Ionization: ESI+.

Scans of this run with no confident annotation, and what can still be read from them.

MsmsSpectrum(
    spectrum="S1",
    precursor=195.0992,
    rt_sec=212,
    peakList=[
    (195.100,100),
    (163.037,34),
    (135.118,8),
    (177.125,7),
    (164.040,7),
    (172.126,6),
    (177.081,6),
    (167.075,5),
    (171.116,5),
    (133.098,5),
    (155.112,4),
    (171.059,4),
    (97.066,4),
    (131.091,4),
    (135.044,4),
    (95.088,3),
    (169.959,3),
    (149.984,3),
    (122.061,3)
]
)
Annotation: Best ion formula, uncertain: C9H16NaO3+. This scan alone may not settle the call.

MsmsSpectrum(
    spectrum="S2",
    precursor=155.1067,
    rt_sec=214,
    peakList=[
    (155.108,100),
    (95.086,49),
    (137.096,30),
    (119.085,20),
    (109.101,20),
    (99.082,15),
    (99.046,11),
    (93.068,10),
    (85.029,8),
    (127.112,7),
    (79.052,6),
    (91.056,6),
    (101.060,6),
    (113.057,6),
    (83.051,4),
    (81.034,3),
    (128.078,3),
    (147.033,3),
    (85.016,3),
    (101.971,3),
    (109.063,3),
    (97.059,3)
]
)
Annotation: Losses from the precursor: H2O to 137.096, 2 H2O to 119.085, CH2O2 to 109.101, C2H4O2 to 95.086. Tentative formulas, best first: C9H15O2+ 0.92. Assuming C9H15O2+: assigned ions: 137.096 C9H13O+, 127.112 C8H15O+, 119.085 C9H11+, 109.101 C8H13+, 101.060 C5H9O2+, 95.086 C7H11+, 85.029 C4H5O2+. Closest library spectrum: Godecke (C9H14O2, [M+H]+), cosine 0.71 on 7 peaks; too weak to name it.

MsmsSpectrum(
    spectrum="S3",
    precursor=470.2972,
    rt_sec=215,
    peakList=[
    (215.128,100,"C11H19O4+"),
    (453.270,25,"C21H41O10+ (loss of NH3)"),
    (435.257,25,"C21H39O9+ (loss of H2O + NH3)"),
    (133.084,24),
    (216.132,21),
    (89.059,21,"C4H9O2+"),
    (470.296,19,"precursor"),
    (177.112,13),
    (467.263,9),
    (102.067,8),
    (259.154,7),
    (436.264,7),
    (125.096,7,"C8H13O+"),
    (468.258,7),
    (188.101,6),
    (303.175,6),
    (168.107,5),
    (265.162,5),
    (124.081,4),
    (155.102,4),
    (347.211,4),
    (134.102,4)
]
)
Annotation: Likely formula C21H40O10 ([M+NH4]+, ion C21H44NO10+). Estimated probability 0.88.
Ranked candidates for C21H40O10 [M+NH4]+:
O=C(O)CCCCCCCC(=O)OCCOCCOCCOCCOCCOCCO (in silico): 17%
none of these: 83%

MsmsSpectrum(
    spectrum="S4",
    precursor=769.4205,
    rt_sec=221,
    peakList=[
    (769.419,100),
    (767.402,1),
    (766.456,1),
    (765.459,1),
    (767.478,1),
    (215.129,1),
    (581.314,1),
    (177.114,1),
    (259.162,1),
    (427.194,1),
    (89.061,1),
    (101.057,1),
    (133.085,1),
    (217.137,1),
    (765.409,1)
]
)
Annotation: Best ion formula, uncertain: C34H66NaO17+. Another ion of the same compound would help confirm this.

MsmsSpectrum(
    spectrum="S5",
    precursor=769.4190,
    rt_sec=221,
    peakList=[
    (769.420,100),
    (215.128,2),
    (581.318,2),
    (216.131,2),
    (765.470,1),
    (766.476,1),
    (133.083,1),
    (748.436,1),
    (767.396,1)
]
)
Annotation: Best ion formula, uncertain: C34H66NaO17+. Another ion of the same compound would help confirm this.

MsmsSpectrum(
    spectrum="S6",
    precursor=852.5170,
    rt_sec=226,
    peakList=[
    (215.128,100,"C11H19O4+"),
    (852.518,79,"precursor"),
    (133.086,19),
    (303.181,18,"C15H27O6+"),
    (89.059,17,"C4H9O2+"),
    (259.153,16,"C13H23O5+"),
    (835.485,12),
    (216.133,10),
    (177.113,10),
    (836.492,6),
    (391.238,5),
    (347.205,5),
    (669.376,4),
    (850.416,4),
    (849.408,4),
    (304.180,4),
    (217.132,4),
    (817.475,4),
    (260.157,4),
    (221.137,3),
    (178.113,3),
    (197.115,3)
]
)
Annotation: Best ion formula, uncertain: C38H78NO19+. Estimated probability 0.61.
Ranked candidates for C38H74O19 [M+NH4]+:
O=C(O)CCCCCCCC(=O)OCCOCCOCCOCCOCCOCCOCCOCCOCCOCCOCCOCCOCCOCC(O)CO (in silico): 16%
none of these: 84%

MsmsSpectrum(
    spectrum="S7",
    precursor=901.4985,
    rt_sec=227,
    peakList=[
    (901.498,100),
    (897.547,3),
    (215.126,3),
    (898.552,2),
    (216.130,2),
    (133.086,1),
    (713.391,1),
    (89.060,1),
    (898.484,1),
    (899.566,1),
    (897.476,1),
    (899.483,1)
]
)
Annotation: Fragments with one fitting formula: 89.060 C4H9O2+. Often a marker: 89.060 (polyethylene glycol unit); isomers are possible.

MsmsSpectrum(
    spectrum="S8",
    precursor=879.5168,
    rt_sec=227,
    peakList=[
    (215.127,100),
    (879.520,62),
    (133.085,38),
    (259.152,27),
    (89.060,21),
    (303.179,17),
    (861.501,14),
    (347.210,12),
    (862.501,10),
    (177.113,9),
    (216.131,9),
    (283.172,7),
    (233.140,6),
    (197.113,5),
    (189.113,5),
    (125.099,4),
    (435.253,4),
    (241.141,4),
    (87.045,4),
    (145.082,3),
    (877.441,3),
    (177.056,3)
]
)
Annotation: Fragments with one fitting formula: 89.060 C4H9O2+. Often a marker: 89.060 (polyethylene glycol unit); isomers are possible.

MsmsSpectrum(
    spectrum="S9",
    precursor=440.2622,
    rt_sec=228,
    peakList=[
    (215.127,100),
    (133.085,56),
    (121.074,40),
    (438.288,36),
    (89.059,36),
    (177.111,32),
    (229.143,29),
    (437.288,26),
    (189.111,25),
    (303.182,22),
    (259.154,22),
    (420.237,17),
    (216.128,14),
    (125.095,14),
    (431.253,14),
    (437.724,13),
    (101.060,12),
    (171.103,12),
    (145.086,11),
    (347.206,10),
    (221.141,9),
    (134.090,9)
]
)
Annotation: Fragments with one fitting formula: 145.086 C7H13O3+, 101.060 C5H9O2+, 89.059 C4H9O2+. Often a marker: 89.059 (polyethylene glycol unit); isomers are possible.

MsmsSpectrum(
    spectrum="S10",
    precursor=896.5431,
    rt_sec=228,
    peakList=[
    (896.543,100,"precursor"),
    (215.128,92,"C11H19O4+"),
    (133.086,25),
    (303.180,21,"C15H27O6+"),
    (259.153,20,"C13H23O5+"),
    (89.060,16,"C4H9O2+"),
    (177.112,15),
    (879.511,9),
    (216.131,9),
    (880.517,8),
    (347.211,8),
    (893.423,8),
    (197.120,7),
    (713.388,6),
    (304.187,5),
    (101.058,5),
    (171.103,5),
    (145.084,5),
    (894.470,4),
    (881.521,4),
    (893.496,3),
    (391.229,3)
]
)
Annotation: Best ion formula, uncertain: C40H82NO20+. Estimated probability 0.61.
Ranked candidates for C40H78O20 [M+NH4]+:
O=C(O)CCCCCCCC(=O)OCCOCCOCCOCCOCCOCCOCCOCCOCCOCCOCCOCCOCCOCCOCC(O)CO (in silico): 20%
none of these: 80%

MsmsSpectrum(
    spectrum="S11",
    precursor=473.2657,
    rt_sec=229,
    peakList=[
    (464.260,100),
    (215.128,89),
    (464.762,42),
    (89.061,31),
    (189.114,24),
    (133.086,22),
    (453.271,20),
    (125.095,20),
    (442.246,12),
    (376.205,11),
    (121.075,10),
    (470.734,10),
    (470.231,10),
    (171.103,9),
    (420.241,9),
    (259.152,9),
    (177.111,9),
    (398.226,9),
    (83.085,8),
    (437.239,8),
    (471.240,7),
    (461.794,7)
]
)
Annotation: Fragments with one fitting formula: 125.095 C8H13O+.

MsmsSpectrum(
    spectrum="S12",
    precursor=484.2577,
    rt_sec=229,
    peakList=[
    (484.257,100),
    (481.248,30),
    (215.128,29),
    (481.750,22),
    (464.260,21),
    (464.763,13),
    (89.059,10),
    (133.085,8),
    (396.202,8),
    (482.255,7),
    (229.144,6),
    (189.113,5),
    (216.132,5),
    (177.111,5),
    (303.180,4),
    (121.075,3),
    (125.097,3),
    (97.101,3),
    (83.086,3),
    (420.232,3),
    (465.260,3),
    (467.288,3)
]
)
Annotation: Fragments with one fitting formula: 97.101 C7H13+, 89.059 C4H9O2+. Often a marker: 89.059 (polyethylene glycol unit); isomers are possible.

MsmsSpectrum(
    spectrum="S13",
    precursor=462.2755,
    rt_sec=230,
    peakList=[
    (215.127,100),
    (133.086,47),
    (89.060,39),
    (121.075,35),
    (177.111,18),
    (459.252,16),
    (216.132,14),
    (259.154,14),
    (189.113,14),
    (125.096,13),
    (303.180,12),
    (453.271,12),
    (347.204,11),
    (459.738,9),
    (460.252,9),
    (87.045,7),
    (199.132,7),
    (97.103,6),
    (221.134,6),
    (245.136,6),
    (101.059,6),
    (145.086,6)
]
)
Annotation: Fragments with one fitting formula: 125.096 C8H13O+, 101.059 C5H9O2+, 89.060 C4H9O2+. Often a marker: 89.060 (polyethylene glycol unit); isomers are possible.

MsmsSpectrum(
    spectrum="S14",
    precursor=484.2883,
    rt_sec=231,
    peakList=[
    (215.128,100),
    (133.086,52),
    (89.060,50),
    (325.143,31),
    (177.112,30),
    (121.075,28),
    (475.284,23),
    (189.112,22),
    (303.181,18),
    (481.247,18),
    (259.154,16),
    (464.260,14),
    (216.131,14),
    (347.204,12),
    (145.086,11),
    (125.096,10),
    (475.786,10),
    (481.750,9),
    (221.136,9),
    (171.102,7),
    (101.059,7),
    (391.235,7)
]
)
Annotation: Fragments with one fitting formula: 125.096 C8H13O+, 89.060 C4H9O2+. Often a marker: 89.060 (polyethylene glycol unit); isomers are possible.

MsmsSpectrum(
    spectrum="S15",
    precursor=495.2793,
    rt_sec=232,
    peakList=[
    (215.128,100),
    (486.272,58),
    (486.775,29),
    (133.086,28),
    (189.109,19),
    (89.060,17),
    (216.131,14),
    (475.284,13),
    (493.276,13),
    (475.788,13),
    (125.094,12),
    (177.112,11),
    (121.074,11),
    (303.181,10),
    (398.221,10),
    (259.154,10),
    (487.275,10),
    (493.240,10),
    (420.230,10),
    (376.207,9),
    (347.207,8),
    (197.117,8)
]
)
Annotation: Best ion formula, uncertain: C23H43O11+. This scan alone may not settle the call. Much of the strong signal is not assigned to this ion.

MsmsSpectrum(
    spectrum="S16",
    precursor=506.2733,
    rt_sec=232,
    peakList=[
    (506.270,100,"precursor"),
    (215.127,92,"C11H19O4+"),
    (133.085,36),
    (503.266,32),
    (503.767,29),
    (89.060,27,"C4H9O2+"),
    (486.273,23),
    (121.075,18),
    (177.113,17),
    (486.779,16),
    (504.273,15),
    (303.180,12,"C15H27O6+"),
    (259.154,11,"C13H23O5+"),
    (216.131,9),
    (347.206,9,"C17H31O7+"),
    (497.297,9),
    (189.109,8),
    (125.096,8,"C8H13O+"),
    (391.233,7,"C19H35O8+"),
    (435.255,6),
    (101.060,6,"C5H9O2+"),
    (171.102,6,"C9H15O3+")
]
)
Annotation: Best ion formula, uncertain: C25H41NNaO8+. Another ion of the same compound would help confirm this. Estimated probability 0.73.

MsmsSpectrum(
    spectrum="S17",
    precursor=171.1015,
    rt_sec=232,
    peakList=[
    (171.101,100,"precursor"),
    (101.023,32,"C4H5O3+ (loss of C5H10)"),
    (99.044,28,"C5H7O2+ (loss of C4H8O)"),
    (107.085,22,"C8H11+ (loss of CH2O2 + H2O)"),
    (111.044,22,"C6H7O2+ (loss of C3H8O)"),
    (125.097,14),
    (81.071,13,"C6H9+ (loss of C3H6O3)"),
    (85.064,11,"C5H9O+ (loss of C4H6O2)"),
    (79.054,8,"C6H7+ (loss of C3H8O3)"),
    (115.040,8),
    (93.071,6),
    (135.081,5,"C9H11O+ (loss of 2 H2O)"),
    (153.090,5,"C9H13O2+ (loss of H2O)"),
    (97.104,4),
    (113.097,3,"C7H13O+ (loss of C2H2O2)"),
    (93.037,3),
    (108.047,3),
    (96.894,3),
    (97.030,3),
    (83.051,2),
    (91.055,2),
    (142.060,2)
]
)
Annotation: Likely formula C9H14O3 ([M+H]+, ion C9H15O3+). This scan alone may not settle the call. Estimated probability 0.78.

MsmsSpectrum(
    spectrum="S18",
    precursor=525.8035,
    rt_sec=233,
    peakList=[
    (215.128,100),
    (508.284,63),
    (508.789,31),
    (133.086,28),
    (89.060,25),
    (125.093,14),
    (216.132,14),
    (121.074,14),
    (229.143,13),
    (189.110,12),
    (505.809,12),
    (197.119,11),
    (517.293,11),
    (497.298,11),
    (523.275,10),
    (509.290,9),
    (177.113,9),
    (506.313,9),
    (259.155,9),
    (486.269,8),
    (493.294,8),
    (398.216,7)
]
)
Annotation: Not annotated.

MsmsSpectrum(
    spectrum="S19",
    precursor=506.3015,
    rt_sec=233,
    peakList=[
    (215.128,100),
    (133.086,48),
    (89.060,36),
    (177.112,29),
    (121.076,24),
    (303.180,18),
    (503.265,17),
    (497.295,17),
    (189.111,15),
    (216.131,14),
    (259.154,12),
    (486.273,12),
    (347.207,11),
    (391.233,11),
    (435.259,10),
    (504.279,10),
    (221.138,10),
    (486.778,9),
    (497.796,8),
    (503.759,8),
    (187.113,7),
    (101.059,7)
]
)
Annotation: Fragments with one fitting formula: 121.076 C7H9N2+, 101.059 C5H9O2+.

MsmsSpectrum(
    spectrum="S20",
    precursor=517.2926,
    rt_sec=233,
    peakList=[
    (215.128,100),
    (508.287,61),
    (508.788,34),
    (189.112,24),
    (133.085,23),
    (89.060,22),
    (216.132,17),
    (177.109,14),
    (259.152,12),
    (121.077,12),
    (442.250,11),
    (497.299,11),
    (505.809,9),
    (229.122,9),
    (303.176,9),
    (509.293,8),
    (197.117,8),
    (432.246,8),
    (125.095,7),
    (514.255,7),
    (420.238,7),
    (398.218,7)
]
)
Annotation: Fragments with one fitting formula: 89.060 C4H9O2+. Often a marker: 89.060 (polyethylene glycol unit); isomers are possible.

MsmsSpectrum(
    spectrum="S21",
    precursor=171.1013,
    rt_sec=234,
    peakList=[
    (171.102,100,"precursor"),
    (101.023,34,"C4H5O3+ (loss of C5H10)"),
    (107.086,26,"C8H11+ (loss of CH2O2 + H2O)"),
    (99.044,24,"C5H7O2+ (loss of C4H8O)"),
    (111.045,18,"C6H7O2+ (loss of C3H8O)"),
    (79.052,12),
    (125.096,11,"C8H13O+ (loss of CH2O2)"),
    (93.072,9),
    (93.032,8),
    (135.079,7),
    (113.061,6),
    (111.081,6,"C7H11O+ (loss of C2H4O2)"),
    (81.074,6),
    (143.100,5),
    (155.112,5),
    (159.064,5),
    (152.984,4),
    (97.102,4,"C7H13+ (loss of C2H2O3)"),
    (109.100,3,"C8H13+ (loss of CH2O3)"),
    (119.034,3),
    (125.115,3),
    (152.008,3)
]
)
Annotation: Likely formula C9H14O3 ([M+H]+, ion C9H15O3+). This scan alone may not settle the call. Estimated probability 0.82.
Ranked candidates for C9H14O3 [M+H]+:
4-methoxy-2-propyl-2,3-dihydropyran-6-one, CCCC1CC(OC)=CC(=O)O1: 10%
none of these: 90%

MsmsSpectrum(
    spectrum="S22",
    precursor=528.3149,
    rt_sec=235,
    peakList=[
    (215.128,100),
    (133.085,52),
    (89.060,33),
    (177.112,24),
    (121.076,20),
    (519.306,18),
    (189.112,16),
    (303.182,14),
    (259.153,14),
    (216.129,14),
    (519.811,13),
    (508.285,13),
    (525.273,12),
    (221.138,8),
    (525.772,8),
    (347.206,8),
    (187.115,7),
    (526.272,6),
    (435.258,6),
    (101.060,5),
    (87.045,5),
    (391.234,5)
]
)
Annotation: Fragments with one fitting formula: 121.076 C7H9N2+, 101.060 C5H9O2+, 89.060 C4H9O2+. Often a marker: 89.060 (polyethylene glycol unit); isomers are possible.
